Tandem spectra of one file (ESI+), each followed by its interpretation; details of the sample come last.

{"spectrum": "F1", "parentMz": 271.2240, "chargeState": "1+", "peak_list": [[271.2232,100,"precursor"],[253.1553,37],[235.2026,36,"C16H27O+ (loss of 2 H2O)"],[225.2187,27,"C15H29O+ (loss of CH2O2)"],[221.1507,27],[217.1924,62,"C16H25+ (loss of 3 H2O)"],[211.1456,36],[207.2081,27,"C15H27+ (loss of CH2O2 + H2O)"],[207.1354,41],[197.1301,26],[183.1144,25],[179.1410,33],[173.0940,26],[169.0992,26],[161.1305,71],[159.0785,25],[147.1150,49,"C11H15+"],[137.1308,25,"C10H17+"],[135.1152,46,"C10H15+"],[133.0996,60,"C10H13+"],[123.1154,36,"C9H15+"],[121.0998,37,"C9H13+"]]}
ID: Ion formula C16H31O3+; adduct and structure open. (p = 0.94). It comes off at 9.5 min.
Ranked candidates for C16H30O3 [M+H]+: CC1(O)CCC2C(C)(C)C(O)CCC2(C)C1CCO: 0.04; 8-Oxohexadecanoic acid, CCCCCCCCC(=O)CCCCCCC(=O)O: 0.04; none of these: 0.92

{"spectrum": "F2", "parentMz": 337.2340, "chargeState": "1+", "peak_list": [[337.2318,32,"precursor"],[305.2074,100,"C19H29O3+ (loss of CH4O)"],[305.1716,12],[287.1971,10,"C19H27O2+ (loss of CH6O2)"],[277.2126,12,"C18H29O2+ (loss of C2H4O2)"],[273.1816,67,"C18H25O2+ (loss of C2H8O2)"],[203.1249,11,"C10H19O4+"],[197.0549,19],[175.1097,9,"C12H15O+"],[171.1147,10,"C13H15+"],[161.0943,15,"C11H13O+"],[159.1148,12,"C12H15+"],[157.0992,13,"C12H13+"],[149.0943,9,"C10H13O+"],[147.0787,21,"C10H11O+"],[145.0995,23,"C11H13+"],[139.0138,44],[137.0581,23,"C8H9O2+"],[135.0789,16,"C9H11O+"],[133.0997,14,"C10H13+"],[131.0840,13,"C10H11+"],[125.0946,17,"C8H13O+"]]}
ID: Likely formula C20H32O4 ([M+H]+, ion C20H33O4+). (p = 0.84). It comes off at 9.7 min.

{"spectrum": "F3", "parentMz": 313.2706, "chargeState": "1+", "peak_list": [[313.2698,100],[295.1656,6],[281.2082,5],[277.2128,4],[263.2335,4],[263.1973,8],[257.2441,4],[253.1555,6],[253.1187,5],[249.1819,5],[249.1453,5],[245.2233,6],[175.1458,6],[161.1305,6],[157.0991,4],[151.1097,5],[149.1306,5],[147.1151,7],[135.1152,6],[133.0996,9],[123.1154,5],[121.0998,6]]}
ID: Best ion formula, uncertain: C19H37O3+. This scan alone may not settle the call. It comes off at 9.4 min.

{"spectrum": "F4", "parentMz": 307.1848, "chargeState": "1+", "peak_list": [[307.1844,100,"precursor"],[289.1764,7],[275.1973,27],[275.1615,5],[261.1817,4],[257.1870,6],[247.1661,5,"C16H23O2+ (loss of H5NaO2)"],[229.1921,5],[187.1093,4,"C13H15O+"],[177.1253,11,"C12H17O+"],[173.1305,5,"C13H17+"],[163.1097,10,"C11H15O+"],[161.0942,7,"C11H13O+"],[159.1149,8,"C12H15+"],[151.1099,9,"C10H15O+"],[149.0943,5,"C10H13O+"],[147.1151,6,"C11H15+"],[145.0994,7,"C11H13+"],[135.1153,4,"C10H15+"],[133.0996,8,"C10H13+"],[131.0840,6,"C10H11+"],[121.0999,5,"C9H13+"]]}
ID: Likely formula C16H28O4 ([M+Na]+, ion C16H28NaO4+). This ion alone may not settle the call. (p = 0.87). It comes off at 9.2 min.

{"spectrum": "F5", "parentMz": 329.2289, "chargeState": "1+", "peak_list": [[279.1921,7,"C17H27O3+ (loss of CH6O2)"],[269.1507,9],[265.1767,16,"C16H25O3+ (loss of C2H8O2)"],[251.1974,100,"C16H27O2+ (loss of C2H6O3)"],[247.1662,16,"C16H23O2+ (loss of C2H10O3)"],[237.1819,9,"C15H25O2+ (loss of C3H8O3)"],[229.1561,8,"C16H21O+"],[219.1716,60,"C15H23O+"],[203.1769,10,"C15H23+"],[201.1613,67,"C15H21+"],[177.1615,8,"C13H21+"],[173.1302,8,"C13H17+"],[159.1148,9,"C12H15+"],[153.0892,10,"C9H13O2+"],[145.0994,13,"C11H13+"],[139.0737,12,"C8H11O2+"],[137.0945,13,"C9H13O+"],[135.1152,28,"C10H15+"],[133.0996,12,"C10H13+"],[131.0840,8,"C10H11+"],[123.1154,11,"C9H15+"],[121.0998,22,"C9H13+"]]}
ID: Likely formula C18H32O5 ([M+H]+, ion C18H33O5+). (p = 0.83). It comes off at 9.4 min.

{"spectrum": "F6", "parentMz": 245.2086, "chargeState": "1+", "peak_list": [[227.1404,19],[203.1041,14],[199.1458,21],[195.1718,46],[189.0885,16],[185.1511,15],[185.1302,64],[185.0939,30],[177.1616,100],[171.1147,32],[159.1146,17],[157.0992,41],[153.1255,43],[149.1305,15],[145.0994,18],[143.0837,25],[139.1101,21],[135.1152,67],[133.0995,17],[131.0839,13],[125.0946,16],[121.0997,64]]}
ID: Likely formula C14H28O3 ([M+H]+, ion C14H29O3+). Much of the strong signal is not assigned to this ion. It comes off at 9.2 min.

{"spectrum": "F7", "parentMz": 363.2528, "chargeState": "1+", "peak_list": [[363.2518,51,"precursor"],[299.2545,100,"C18H35O3+ (loss of CH4OS)"],[267.2286,23,"C17H31O2+ (loss of C2H8O2S)"],[235.2027,62,"C16H27O+"],[217.1924,70,"C16H25+"],[201.1460,10,"C11H21O3+"],[193.1927,6,"C14H25+"],[191.1770,5,"C14H23+"],[189.1615,3],[179.1409,5,"C12H19O+"],[175.1460,8,"C13H19+"],[169.1203,7,"C10H17O2+"],[165.1254,7,"C11H17O+"],[161.1305,15,"C12H17+"],[153.1255,6,"C10H17O+"],[151.1463,11,"C11H19+"],[151.1099,8,"C10H15O+"],[149.1307,6,"C11H17+"],[147.1151,15,"C11H15+"],[133.0996,8,"C10H13+"],[123.1154,3],[121.0998,4,"C9H13+"]]}
ID: Best ion formula, uncertain: C19H39O4S+. This ion alone may not settle the call. (p = 0.71). It comes off at 9.3 min.

{"spectrum": "F8", "parentMz": 339.2497, "chargeState": "1+", "peak_list": [[339.2490,21,"precursor"],[321.2377,9,"C20H33O3+ (loss of H2O)"],[307.2230,100,"C19H31O3+ (loss of CH4O)"],[307.1874,37],[289.2128,15,"C19H29O2+ (loss of CH6O2)"],[289.1764,10],[283.1425,10],[275.1973,26,"C18H27O2+ (loss of C2H8O2)"],[247.1665,10],[209.1513,10,"C13H21O2+"],[203.1255,11,"C10H19O4+"],[195.0992,13,"C11H15O3+"],[177.1252,9,"C12H17O+"],[163.1098,9,"C11H15O+"],[159.1149,9,"C12H15+"],[151.1099,15,"C10H15O+"],[137.0945,36,"C9H13O+"],[135.1152,9,"C10H15+"],[135.0790,10,"C9H11O+"],[133.0997,10,"C10H13+"],[125.0947,15,"C8H13O+"],[121.0998,10,"C9H13+"]]}
ID: Likely formula C20H34O4 ([M+H]+, ion C20H35O4+). (p = 0.90). It comes off at 9.8 min.

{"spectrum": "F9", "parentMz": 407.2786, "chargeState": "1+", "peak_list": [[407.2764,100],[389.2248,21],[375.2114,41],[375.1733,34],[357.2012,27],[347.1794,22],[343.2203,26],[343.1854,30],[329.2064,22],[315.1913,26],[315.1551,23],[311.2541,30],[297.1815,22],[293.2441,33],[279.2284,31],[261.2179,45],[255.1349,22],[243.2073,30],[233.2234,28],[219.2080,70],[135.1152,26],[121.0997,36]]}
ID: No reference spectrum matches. Formula: undetermined. Low-mass fragments fit 135.1152 C10H15+, 121.0997 C9H13+. It comes off at 9.3 min.

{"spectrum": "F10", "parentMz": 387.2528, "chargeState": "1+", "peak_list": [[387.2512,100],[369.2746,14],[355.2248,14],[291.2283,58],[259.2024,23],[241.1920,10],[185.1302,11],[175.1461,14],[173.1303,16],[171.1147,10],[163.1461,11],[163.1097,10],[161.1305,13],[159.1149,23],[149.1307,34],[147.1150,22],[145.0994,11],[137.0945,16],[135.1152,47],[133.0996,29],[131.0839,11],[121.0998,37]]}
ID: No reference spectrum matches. Formula candidates: C21H39O4S+, score 0.42. Low-mass fragments fit 173.1303 C13H17+, 171.1147 C13H15+, 163.1461 C12H19+, 163.1097 C11H15O+, 161.1305 C12H17+, 159.1149 C12H15+, 149.1307 C11H17+, 147.1150 C11H15+, 145.0994 C11H13+, 137.0945 C9H13O+, 135.1152 C10H15+, 133.0996 C10H13+, 131.0839 C10H11+, 121.0998 C9H13+. It comes off at 9.6 min.

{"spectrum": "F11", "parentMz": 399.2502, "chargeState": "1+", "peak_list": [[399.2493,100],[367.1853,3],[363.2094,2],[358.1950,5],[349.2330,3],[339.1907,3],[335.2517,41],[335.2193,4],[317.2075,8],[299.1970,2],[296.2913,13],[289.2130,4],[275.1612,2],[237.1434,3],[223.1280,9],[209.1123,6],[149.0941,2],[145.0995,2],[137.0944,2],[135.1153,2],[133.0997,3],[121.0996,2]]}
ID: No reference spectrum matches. Formula: undetermined. Low-mass fragments fit 145.0995 C11H13+, 135.1153 C10H15+, 133.0997 C10H13+. It comes off at 9.5 min.

{"spectrum": "F12", "parentMz": 277.2134, "chargeState": "1+", "peak_list": [[277.2126,100,"precursor"],[259.2024,23,"C18H27O+ (loss of H2O)"],[245.1507,27],[236.1703,38],[235.1663,14,"C15H23O2+ (loss of C3H6)"],[217.1560,24,"C15H21O+ (loss of C3H8O)"],[217.1196,13],[203.1405,14,"C14H19O+ (loss of C4H10O)"],[199.1457,17,"C15H19+ (loss of C3H10O2)"],[175.1460,13,"C13H19+"],[175.1095,15,"C12H15O+"],[171.1149,16],[163.1098,15,"C11H15O+"],[161.1305,19,"C12H17+"],[161.0941,17,"C11H13O+"],[157.0992,17],[149.1306,20,"C11H17+"],[147.1151,23,"C11H15+"],[145.0995,20,"C11H13+"],[135.1153,30,"C10H15+"],[133.0996,23,"C10H13+"],[121.0998,28,"C9H13+"]]}
ID: Ion formula C18H29O2+; adduct and structure open. (p = 1.00). It comes off at 9.4 min.

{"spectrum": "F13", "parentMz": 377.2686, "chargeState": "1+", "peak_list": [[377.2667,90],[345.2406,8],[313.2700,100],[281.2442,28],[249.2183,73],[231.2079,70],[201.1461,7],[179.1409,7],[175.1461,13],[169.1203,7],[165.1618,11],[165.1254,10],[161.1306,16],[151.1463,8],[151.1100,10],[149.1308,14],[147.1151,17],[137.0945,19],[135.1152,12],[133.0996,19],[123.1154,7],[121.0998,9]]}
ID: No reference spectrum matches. Formula candidates: C20H41O4S+, score 0.81. Top candidate: [M+H]+ of C20H40O4S. Under C20H41O4S+: fragment formulas: 313.2700 C19H37O3+, 281.2442 C18H33O2+, 249.2183 C17H29O+, 231.2079 C17H27+, 201.1461 C11H21O3+, 179.1409 C12H19O+, 175.1461 C13H19+, 169.1203 C10H17O2+, 165.1618 C12H21+, 165.1254 C11H17O+, 161.1306 C12H17+, 151.1463 C11H19+, 151.1100 C10H15O+, 149.1308 C11H17+, 147.1151 C11H15+, 137.0945 C9H13O+, 135.1152 C10H15+, 133.0996 C10H13+, 123.1154 C9H15+, 121.0998 C9H13+. It comes off at 9.9 min.

{"spectrum": "F14", "parentMz": 301.2342, "chargeState": "1+", "peak_list": [[284.1903,43],[283.1660,41],[269.1502,35],[251.1981,100,"C16H27O2+ (loss of CH6O2)"],[241.1555,58],[241.1196,40],[233.1875,30,"C16H25O+ (loss of CH8O3)"],[227.1403,31],[227.1037,27],[213.1609,27,"C16H21+ (loss of CH12O4)"],[213.1251,26],[199.1091,30],[173.1302,36],[173.1154,34,"C9H17O3+"],[171.1146,36],[159.0996,34,"C8H15O3+"],[155.1048,34,"C9H15O2+"],[145.0995,32,"C11H13+"],[135.1153,35,"C10H15+"],[133.0996,32,"C10H13+"],[123.1154,26,"C9H15+"],[121.0998,66,"C9H13+"]]}
ID: Best ion formula, uncertain: C17H33O4+. (p = 0.78). It comes off at 9.3 min.
Ranked candidates for C17H32O4 [M+H]+: 16-methoxy-16-oxohexadecanoic acid, COC(=O)CCCCCCCCCCCCCCC(=O)O: 0.20; CCCCCC(O)CC(=O)CCC1CCC(O)C(OC)C1: 0.04; methyl 16-hydroxy-10-oxohexadecanoate, COC(=O)CCCCCCCCC(=O)CCCCCCO: 0.03; none of these: 0.73

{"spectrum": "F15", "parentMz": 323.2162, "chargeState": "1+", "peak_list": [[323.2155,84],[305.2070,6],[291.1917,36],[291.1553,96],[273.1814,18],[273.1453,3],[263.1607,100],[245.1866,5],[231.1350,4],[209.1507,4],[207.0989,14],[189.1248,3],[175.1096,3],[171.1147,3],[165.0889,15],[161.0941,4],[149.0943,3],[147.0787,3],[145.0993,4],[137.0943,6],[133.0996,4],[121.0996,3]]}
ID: Best ion formula, uncertain: C17H32NaO4+. This ion alone may not settle the call. It comes off at 9.2 min.

{"spectrum": "F16", "parentMz": 351.2130, "chargeState": "1+", "peak_list": [[351.2104,100,"precursor"],[333.2379,3],[319.2232,4],[319.1866,67,"C19H27O4+ (loss of CH4O)"],[301.2123,3],[301.1771,2],[291.1922,2],[287.1607,53,"C18H23O3+ (loss of C2H8O2)"],[259.1662,17,"C17H23O2+ (loss of C3H8O3)"],[241.1557,2],[239.1223,2],[177.0889,5,"C11H13O2+"],[175.0732,3,"C11H11O2+"],[171.1145,2],[163.0733,8,"C10H11O2+"],[157.0992,3,"C12H13+"],[145.0995,3,"C11H13+"],[143.0838,2],[135.1150,3],[135.0789,3],[133.0997,3,"C10H13+"],[121.0998,3,"C9H13+"]]}
ID: Likely formula C20H30O5 ([M+H]+, ion C20H31O5+). (p = 0.80). It comes off at 9.8 min.

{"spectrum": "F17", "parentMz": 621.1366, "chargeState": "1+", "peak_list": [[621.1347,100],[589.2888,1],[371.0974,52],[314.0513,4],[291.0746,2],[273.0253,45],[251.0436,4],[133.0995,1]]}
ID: Likely formula C30H32O9P2 ([M+Na]+, ion C30H32NaO9P2+). Class: Organic phosphoric acids and derivatives. This ion alone may not settle the call. (p = 0.89). It comes off at 9.8 min.

{"spectrum": "F18", "parentMz": 311.2549, "chargeState": "1+", "peak_list": [[311.2543,13,"precursor"],[297.2025,17],[293.2074,16],[279.2286,100,"C18H31O2+ (loss of CH4O)"],[279.1923,48],[270.2394,57],[261.2180,40,"C18H29O+ (loss of CH6O2)"],[261.1821,18],[251.1975,23,"C16H27O2+ (loss of C3H8O)"],[243.2076,20,"C18H27+ (loss of CH8O3)"],[153.1256,22,"C10H17O+"],[149.1307,17,"C11H17+"],[149.0944,13,"C10H13O+"],[147.1151,18,"C11H15+"],[145.0994,13,"C11H13+"],[135.1152,38,"C10H15+"],[135.0788,14,"C9H11O+"],[133.0996,15,"C10H13+"],[131.0840,13,"C10H11+"],[125.0946,17,"C8H13O+"],[123.1154,18,"C9H15+"],[121.0998,29,"C9H13+"]]}
ID: Likely formula C19H34O3 ([M+H]+, ion C19H35O3+). Class: Fatty Acyls. (p = 0.81). It comes off at 9.9 min.

{"spectrum": "F19", "parentMz": 291.2289, "chargeState": "1+", "peak_list": [[291.2284,100,"precursor"],[273.1816,11],[259.2025,22,"C18H27O+ (loss of CH4O)"],[259.1675,10],[241.1922,11,"C18H25+ (loss of CH6O2)"],[231.1716,15,"C16H23O+ (loss of C3H8O)"],[217.1926,18,"C16H25+ (loss of C3H6O2)"],[175.1461,16,"C13H19+"],[175.1097,11,"C12H15O+"],[171.1146,13],[163.1461,15,"C12H19+"],[161.1305,18,"C12H17+"],[161.0943,10,"C11H13O+"],[159.1150,9,"C12H15+"],[157.0993,10,"C12H13+"],[149.1307,37,"C11H17+"],[147.1151,21,"C11H15+"],[145.0997,10,"C11H13+"],[135.1153,45,"C10H15+"],[133.0997,21,"C10H13+"],[131.0840,10,"C10H11+"],[121.0998,40,"C9H13+"]]}
ID: A weak lead: FA 18:4 methyl ester, C19H30O2, [M+H]+. (p = 0.56). It comes off at 9.9 min.

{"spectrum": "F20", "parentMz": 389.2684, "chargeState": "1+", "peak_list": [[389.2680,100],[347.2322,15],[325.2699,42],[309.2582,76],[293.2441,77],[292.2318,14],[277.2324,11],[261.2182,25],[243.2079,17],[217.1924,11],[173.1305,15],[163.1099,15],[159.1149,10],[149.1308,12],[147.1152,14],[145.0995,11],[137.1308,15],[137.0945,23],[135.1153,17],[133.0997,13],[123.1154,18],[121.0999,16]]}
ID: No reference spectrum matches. Formula candidates: C21H41O4S+, score 0.33. Low-mass fragments fit 173.1305 C13H17+, 163.1099 C11H15O+, 159.1149 C12H15+, 149.1308 C11H17+, 147.1152 C11H15+, 145.0995 C11H13+, 137.1308 C10H17+, 137.0945 C9H13O+, 135.1153 C10H15+, 133.0997 C10H13+, 123.1154 C9H15+, 121.0999 C9H13+. It comes off at 9.8 min.

{"spectrum": "F21", "parentMz": 339.2134, "chargeState": "1+", "peak_list": [[339.2115,55,"precursor"],[321.2386,60],[307.2228,55],[307.1869,65,"C18H27O4+ (loss of CH4O)"],[289.2128,100],[289.1765,75,"C18H25O3+ (loss of CH6O2)"],[279.1924,36,"C17H27O3+ (loss of C2H4O2)"],[275.1609,32,"C17H23O3+ (loss of C2H8O2)"],[271.1661,23,"C18H23O2+ (loss of CH8O3)"],[261.1818,56,"C17H25O2+ (loss of C2H6O3)"],[257.1505,24,"C17H21O2+ (loss of C2H10O3)"],[251.1976,28,"C16H27O2+ (loss of C3H4O3)"],[247.1663,44,"C16H23O2+ (loss of C3H8O3)"],[229.1560,34,"C16H21O+"],[219.1718,27,"C15H23O+"],[201.1612,30,"C15H21+"],[147.1150,22,"C11H15+"],[145.0995,35,"C11H13+"],[135.1152,22,"C10H15+"],[135.0789,23,"C9H11O+"],[133.0996,28,"C10H13+"],[131.0840,29,"C10H11+"]]}
ID: Ion formula C19H31O5+; adduct and structure open. (p = 0.99). It comes off at 9.2 min.

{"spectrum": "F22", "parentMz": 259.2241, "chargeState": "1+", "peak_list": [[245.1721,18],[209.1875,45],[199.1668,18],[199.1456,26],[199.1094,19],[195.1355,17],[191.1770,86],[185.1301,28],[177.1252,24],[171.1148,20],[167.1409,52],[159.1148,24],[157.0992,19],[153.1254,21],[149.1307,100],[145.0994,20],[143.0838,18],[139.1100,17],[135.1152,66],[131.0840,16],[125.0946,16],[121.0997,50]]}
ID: Likely formula C15H30O3 ([M+H]+, ion C15H31O3+). Much of the strong signal is not assigned to this ion. It comes off at 9.6 min.

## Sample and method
Instrument: Orbitrap Fusion
Preparation in this study: Positive mode LC-MS/MS on an Orbitrap Fusion; MS2 acquisition.
Run details: method: positive mode, MS2, Orbitrap Fusion
Dataset: DOM Interlab-LCMS 2021 - lab20
Keywords: Marine DOM, algal extracts, interlab study
Repository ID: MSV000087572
